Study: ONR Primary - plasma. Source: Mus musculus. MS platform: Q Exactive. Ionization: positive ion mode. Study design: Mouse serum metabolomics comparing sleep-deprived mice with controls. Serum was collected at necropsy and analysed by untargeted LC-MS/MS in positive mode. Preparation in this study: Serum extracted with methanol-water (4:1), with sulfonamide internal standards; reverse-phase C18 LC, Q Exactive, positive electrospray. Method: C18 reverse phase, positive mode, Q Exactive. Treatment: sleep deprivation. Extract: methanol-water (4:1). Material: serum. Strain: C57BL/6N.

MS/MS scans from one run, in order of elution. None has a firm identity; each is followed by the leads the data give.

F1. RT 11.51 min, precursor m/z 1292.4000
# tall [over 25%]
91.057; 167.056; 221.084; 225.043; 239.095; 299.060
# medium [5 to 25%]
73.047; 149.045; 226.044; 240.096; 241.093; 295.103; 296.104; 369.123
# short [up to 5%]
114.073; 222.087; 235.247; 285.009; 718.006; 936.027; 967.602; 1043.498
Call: Reads as siloxane background ion. (p = 0.95)

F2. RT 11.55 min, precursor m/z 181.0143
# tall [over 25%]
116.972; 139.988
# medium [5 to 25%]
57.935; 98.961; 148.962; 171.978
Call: Reads as inorganic or metal-containing ion. (p = 0.80)

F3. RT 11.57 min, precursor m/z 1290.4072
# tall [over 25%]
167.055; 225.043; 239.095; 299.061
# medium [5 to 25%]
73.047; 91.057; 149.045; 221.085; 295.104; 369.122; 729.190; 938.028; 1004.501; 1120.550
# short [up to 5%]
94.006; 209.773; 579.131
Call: Reads as siloxane background ion. (p = 0.95)

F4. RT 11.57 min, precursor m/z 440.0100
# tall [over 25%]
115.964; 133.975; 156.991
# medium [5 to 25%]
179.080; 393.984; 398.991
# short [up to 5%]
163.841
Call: Reads as inorganic or metal-containing ion. (p = 0.80)

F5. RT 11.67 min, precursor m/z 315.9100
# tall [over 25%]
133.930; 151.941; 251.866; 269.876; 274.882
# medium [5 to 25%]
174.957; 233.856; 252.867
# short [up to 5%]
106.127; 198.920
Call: Reads as inorganic or metal-containing ion. (p = 0.80)

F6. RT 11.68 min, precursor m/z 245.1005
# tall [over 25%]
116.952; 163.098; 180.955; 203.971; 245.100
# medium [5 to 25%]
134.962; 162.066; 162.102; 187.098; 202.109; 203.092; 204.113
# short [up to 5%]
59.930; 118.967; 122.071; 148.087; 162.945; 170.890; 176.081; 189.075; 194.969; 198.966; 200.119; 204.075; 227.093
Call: Best ion formula, uncertain: C10H14N4NaO2+. Another ion of the same compound would help confirm this.

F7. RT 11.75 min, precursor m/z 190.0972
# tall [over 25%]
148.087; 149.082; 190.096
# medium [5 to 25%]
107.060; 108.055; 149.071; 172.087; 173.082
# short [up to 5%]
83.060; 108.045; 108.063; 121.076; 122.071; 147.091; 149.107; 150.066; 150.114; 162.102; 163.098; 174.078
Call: Ion C10H12N3O+, likely [M+H]+ of C10H11N3O; structure open. (p = 0.78).
Chance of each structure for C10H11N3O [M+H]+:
- 0.10 Cc1cc(C)n2c(=O)cc(C)nc2n1 (in silico)
- 0.90 other
Peaks:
- 190.096: C10H12N3O+ precursor
- 174.078: C10H10N2O+•
- 172.087: C10H10N3+ (loss of H2O)
- 162.102: C9H12N3+ (loss of CO)
- 150.066: C7H8N3O+ (loss of C3H4)
- 149.071: C8H9N2O+ (loss of C2H3N)
- 148.087: C8H10N3+ (loss of C2H2O)
- 147.091: C9H11N2+ (loss of HNCO)
- 122.071: C6H8N3+ (loss of C4H4O)
- 121.076: C7H9N2+ (loss of C3H3NO)
- 108.055: C5H6N3+ (loss of C5H6O)
- 108.045: C6H6NO+ (loss of C4H6N2)
- 107.060: C6H7N2+ (loss of C4H5NO)
- 83.060: C4H7N2+

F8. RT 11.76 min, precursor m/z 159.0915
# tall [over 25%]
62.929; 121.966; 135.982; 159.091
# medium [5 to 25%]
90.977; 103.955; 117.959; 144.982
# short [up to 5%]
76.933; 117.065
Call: Best ion formula, uncertain: C10H11N2+. Another ion of the same compound would help confirm this. Some main peaks are unassigned, so the spectrum may be mixed.

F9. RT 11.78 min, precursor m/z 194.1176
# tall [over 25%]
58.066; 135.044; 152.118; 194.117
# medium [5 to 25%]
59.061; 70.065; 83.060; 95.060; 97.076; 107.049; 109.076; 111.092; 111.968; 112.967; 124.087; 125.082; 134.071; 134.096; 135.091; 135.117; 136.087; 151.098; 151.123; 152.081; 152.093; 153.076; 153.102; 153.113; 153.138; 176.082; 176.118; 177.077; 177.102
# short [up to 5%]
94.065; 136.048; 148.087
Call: Ion C11H16NO2+, likely [M+H]+ of C11H15NO2; structure open.

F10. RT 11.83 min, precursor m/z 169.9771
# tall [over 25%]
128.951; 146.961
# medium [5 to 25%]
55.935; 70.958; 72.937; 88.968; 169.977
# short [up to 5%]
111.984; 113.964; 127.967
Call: Reads as inorganic or metal-containing ion. (p = 0.80)

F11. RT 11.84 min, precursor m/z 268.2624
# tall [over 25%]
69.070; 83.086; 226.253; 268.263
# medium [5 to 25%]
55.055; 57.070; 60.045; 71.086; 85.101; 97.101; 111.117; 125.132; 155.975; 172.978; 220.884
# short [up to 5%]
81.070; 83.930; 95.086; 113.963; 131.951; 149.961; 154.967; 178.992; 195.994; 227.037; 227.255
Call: Ion C17H34NO+, likely [M+H]+ of C17H33NO; structure open. (p = 0.76).
Chance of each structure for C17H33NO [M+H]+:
- 0.26 N-[(E)-pentadec-2-enyl]acetamide, CCCCCCCCCCCCC=CCNC(C)=O
- 0.74 other
Peaks:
- 268.263: C17H34NO+ precursor
- 226.253: C15H32N+ (loss of C2H2O)
- 125.132: C9H17+
- 111.117: C8H15+
- 97.101: C7H13+
- 95.086: C7H11+
- 85.101: C6H13+
- 83.086: C6H11+
- 81.070: C6H9+
- 71.086: C5H11+
- 69.070: C5H9+
- 60.045: C2H6NO+
- 57.070: C4H9+
- 55.055: C4H7+

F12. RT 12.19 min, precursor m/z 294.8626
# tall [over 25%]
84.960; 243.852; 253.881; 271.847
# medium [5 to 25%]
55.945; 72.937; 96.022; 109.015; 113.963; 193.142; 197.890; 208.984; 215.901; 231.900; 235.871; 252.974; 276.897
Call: Reads as inorganic or metal-containing ion. (p = 0.80)

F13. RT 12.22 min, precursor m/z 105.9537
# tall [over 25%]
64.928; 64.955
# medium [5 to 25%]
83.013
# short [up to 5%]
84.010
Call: Reads as inorganic or metal-containing ion. (p = 0.80)

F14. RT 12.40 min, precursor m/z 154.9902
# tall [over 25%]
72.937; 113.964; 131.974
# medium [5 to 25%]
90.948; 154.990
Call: Reads as inorganic or metal-containing ion. (p = 0.80)

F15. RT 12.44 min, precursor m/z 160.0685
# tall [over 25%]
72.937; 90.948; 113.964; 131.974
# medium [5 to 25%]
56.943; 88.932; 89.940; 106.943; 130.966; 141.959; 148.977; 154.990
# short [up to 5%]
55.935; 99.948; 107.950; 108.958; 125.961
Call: Reads as inorganic or metal-containing ion. (p = 0.80)
